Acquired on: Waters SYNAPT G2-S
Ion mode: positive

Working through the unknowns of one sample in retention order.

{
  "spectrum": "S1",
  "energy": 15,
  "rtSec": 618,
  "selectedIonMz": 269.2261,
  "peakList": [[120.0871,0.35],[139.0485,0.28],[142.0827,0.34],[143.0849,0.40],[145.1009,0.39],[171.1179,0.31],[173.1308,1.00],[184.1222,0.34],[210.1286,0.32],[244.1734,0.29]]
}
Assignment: Tentative composition C20H29+. Some main peaks are unassigned, so the spectrum may be mixed.

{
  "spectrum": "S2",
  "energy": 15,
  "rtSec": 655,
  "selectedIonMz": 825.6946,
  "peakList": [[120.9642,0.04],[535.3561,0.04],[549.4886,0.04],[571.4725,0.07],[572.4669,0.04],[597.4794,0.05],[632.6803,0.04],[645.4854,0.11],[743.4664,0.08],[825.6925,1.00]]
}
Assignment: Tentative composition C51H94NaO6+. The call may need more than this one scan.

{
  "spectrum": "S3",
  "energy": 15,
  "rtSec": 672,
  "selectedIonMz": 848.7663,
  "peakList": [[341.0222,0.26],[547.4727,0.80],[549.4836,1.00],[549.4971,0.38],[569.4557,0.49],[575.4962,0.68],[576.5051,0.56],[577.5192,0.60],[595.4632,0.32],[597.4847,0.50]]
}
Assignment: Tentative composition C53H102NO6+.
